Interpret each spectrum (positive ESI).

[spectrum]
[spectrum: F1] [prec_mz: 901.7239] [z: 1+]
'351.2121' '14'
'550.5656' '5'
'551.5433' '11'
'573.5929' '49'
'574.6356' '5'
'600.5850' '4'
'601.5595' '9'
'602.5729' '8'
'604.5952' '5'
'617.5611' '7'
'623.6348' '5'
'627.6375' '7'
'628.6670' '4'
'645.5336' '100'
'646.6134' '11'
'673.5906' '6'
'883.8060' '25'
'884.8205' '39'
Best ion formula, uncertain: C57H98NaO6+. A better scan would help confirm this. Observed at 70.2 min.

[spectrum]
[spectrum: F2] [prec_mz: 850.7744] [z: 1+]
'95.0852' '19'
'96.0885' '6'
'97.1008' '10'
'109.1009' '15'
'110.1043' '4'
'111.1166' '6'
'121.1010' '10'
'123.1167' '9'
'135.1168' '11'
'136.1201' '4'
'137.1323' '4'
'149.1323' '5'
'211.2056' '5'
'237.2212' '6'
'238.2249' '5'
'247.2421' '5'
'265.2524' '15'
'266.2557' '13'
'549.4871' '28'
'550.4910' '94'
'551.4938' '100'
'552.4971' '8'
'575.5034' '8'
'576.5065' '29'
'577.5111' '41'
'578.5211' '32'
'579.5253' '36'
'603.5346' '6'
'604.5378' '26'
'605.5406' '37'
Best ion formula, uncertain: C53H102NO6+. The selected precursor is its M+2 isotope peak. Observed at 70.4 min.

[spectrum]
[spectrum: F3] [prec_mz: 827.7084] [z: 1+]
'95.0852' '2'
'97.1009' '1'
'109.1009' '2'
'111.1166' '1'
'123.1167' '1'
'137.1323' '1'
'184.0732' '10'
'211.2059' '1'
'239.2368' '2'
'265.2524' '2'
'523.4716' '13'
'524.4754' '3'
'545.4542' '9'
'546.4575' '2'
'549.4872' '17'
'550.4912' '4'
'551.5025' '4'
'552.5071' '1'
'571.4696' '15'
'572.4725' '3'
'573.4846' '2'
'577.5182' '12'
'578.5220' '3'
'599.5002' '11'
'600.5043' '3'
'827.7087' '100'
Small ions: 123.1167 C9H15+, 109.1009 C8H13+, 97.1009 C7H13+, 95.0852 C7H11+. Observed at 70.4 min.

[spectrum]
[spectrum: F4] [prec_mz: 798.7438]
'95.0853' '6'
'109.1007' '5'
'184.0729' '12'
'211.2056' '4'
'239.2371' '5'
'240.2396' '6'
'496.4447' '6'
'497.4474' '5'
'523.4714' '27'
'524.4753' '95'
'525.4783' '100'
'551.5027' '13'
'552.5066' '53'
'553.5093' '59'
Best ion formula, uncertain: C49H98NO6+. The selected precursor is its M+2 isotope peak. Observed at 70.5 min.

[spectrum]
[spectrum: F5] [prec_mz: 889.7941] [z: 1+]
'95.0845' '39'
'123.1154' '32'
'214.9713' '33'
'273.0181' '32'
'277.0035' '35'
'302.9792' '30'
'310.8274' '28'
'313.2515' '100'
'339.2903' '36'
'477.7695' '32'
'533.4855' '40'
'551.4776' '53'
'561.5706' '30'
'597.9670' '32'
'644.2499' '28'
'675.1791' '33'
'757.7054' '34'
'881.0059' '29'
Best ion formula, uncertain: C55H105N2O6+. Another ion of the same compound would help confirm this. Observed at 70.5 min.

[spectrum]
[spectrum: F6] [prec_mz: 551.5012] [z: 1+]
'93.0695' '3' (C7H9+)
'95.0851' '66' (C7H11+)
'96.0885' '8'
'97.1008' '22' (C7H13+)
'98.1041' '3'
'109.1009' '46' (C8H13+)
'110.1042' '5'
'111.1166' '10' (C8H15+)
'121.1010' '8' (C9H13+)
'122.1043' '3'
'123.1166' '27' (C9H15+)
'124.1200' '4'
'125.1323' '4' (C9H17+)
'135.1167' '8' (C10H15+)
'136.1200' '4'
'137.1323' '15' (C10H17+)
'149.1321' '3' (C11H17+)
'151.1478' '5' (C11H19+)
'165.1633' '3' (C12H21+)
'211.2058' '4' (C14H27O+)
'221.2264' '4' (C16H29+)
'239.2367' '22' (C16H31O+)
'265.2519' '3' (C18H33O+)
'266.2555' '4'
'551.5008' '100' (C35H67O4+ (precursor))
Best ion formula, uncertain: C35H67O4+. A better scan would help confirm this. Confidence 0.83. Observed at 70.5 min.

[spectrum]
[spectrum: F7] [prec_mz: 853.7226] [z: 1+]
'93.0695' '6' (C7H9+)
'95.0851' '35' (C7H11+)
'97.1008' '15' (C7H13+)
'107.0852' '6' (C8H11+)
'109.1009' '20' (C8H13+)
'111.1167' '9' (C8H15+)
'121.1010' '19' (C9H13+)
'123.1167' '14' (C9H15+)
'135.1168' '19' (C10H15+)
'137.1322' '8' (C10H17+)
'149.1322' '9' (C11H17+)
'151.1480' '5' (C11H19+)
'163.1479' '4' (C12H19+)
'184.0731' '10' (C9H12O4+•)
'211.2060' '4' (C14H27O+)
'219.2105' '4' (C16H27+)
'237.2211' '8' (C16H29O+)
'239.2362' '6' (C16H31O+)
'247.2413' '6' (C18H31+)
'265.2519' '15' (C18H33O+)
'549.4872' '65' (C35H65O4+)
'571.4689' '27'
'575.5033' '30' (C37H67O4+)
'577.5179' '29' (C37H69O4+)
'597.4839' '13' (C37H66NaO4+)
'599.4991' '10' (C37H68NaO4+)
'603.5334' '16'
'625.5171' '6' (C39H70NaO4+)
'853.7250' '100' (C53H98NaO6+ (precursor))
Best ion formula, uncertain: C53H98NaO6+. Observed at 70.5 min.

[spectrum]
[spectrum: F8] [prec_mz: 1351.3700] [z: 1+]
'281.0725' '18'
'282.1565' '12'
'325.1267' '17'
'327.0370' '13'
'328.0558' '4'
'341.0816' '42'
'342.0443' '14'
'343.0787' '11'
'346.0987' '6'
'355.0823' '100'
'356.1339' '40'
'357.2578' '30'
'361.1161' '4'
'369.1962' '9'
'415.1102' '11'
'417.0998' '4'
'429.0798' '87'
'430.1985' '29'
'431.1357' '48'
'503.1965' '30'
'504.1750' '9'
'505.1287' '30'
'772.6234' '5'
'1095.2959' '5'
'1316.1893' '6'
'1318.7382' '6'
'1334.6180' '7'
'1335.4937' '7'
Reads as siloxane background ion. A better scan would help confirm this. Confidence 0.93. Observed at 70.6 min.

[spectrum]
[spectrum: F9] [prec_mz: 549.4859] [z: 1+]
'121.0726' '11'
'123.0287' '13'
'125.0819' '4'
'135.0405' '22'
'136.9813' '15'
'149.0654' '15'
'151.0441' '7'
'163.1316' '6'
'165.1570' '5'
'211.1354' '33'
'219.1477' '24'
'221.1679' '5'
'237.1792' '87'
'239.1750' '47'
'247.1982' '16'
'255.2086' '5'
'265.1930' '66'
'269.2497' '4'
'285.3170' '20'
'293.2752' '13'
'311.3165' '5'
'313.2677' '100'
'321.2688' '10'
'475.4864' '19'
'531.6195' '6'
Best ion formula, uncertain: C35H65O4+. A better scan would help confirm this. Observed at 70.6 min.

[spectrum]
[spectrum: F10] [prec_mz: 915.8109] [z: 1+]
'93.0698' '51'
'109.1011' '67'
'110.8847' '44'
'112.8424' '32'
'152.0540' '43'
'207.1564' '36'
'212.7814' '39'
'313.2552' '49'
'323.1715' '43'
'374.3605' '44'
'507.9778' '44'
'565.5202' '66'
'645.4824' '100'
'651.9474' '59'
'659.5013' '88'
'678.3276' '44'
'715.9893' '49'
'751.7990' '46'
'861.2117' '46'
Best ion formula, uncertain: C57H107N2O6+. Another ion of the same compound would help confirm this. Observed at 70.6 min.

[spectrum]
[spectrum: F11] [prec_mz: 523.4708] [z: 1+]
'95.0851' '70' (C7H11+)
'97.1008' '20' (C7H13+)
'109.1009' '51' (C8H13+)
'111.1167' '15' (C8H15+)
'123.1166' '29' (C9H15+)
'125.1319' '3' (C9H17+)
'137.1324' '20' (C10H17+)
'151.1479' '5' (C11H19+)
'193.1958' '4'
'211.2054' '24' (C14H27O+)
'239.2368' '17' (C16H31O+)
'523.4703' '100' (C33H63O4+ (precursor))
Best ion formula, uncertain: C33H63O4+. Observed at 70.7 min.

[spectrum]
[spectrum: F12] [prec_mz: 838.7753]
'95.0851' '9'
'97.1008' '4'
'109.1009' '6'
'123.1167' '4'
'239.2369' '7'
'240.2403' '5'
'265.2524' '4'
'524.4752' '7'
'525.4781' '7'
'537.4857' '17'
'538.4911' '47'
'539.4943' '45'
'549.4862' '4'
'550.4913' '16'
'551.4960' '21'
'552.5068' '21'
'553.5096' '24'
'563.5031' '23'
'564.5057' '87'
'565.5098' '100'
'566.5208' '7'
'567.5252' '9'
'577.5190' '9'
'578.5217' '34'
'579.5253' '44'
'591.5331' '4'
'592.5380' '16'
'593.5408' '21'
Small ions: 109.1009 C8H13+, 95.0851 C7H11+. Observed at 70.8 min.

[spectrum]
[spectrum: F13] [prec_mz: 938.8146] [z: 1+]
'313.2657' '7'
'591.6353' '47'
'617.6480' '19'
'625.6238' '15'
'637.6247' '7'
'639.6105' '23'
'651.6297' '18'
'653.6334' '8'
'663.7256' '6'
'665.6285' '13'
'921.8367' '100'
Best ion formula, uncertain: C60H108NO6+. Observed at 70.8 min.

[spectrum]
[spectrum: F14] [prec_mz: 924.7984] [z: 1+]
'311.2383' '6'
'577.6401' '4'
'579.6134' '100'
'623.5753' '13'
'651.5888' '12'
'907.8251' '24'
Best ion formula, uncertain: C59H106NO6+. A better scan would help confirm this. Observed at 70.9 min.

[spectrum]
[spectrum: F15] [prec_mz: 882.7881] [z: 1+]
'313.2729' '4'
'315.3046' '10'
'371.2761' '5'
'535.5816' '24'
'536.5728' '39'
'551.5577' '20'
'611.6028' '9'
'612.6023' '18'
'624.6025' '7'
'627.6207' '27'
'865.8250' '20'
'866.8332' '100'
Best ion formula, uncertain: C57H104NO5+. A better scan would help confirm this. Observed at 71.0 min.

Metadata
Source: Homo sapiens
Acquired on: LTQ Orbitrap Velos
Run details: treatment: MERS-CoV delta35 mutant infection; method: lipidomics, positive mode; material: Calu-3 2B4 cells; time: 3 hours
Project: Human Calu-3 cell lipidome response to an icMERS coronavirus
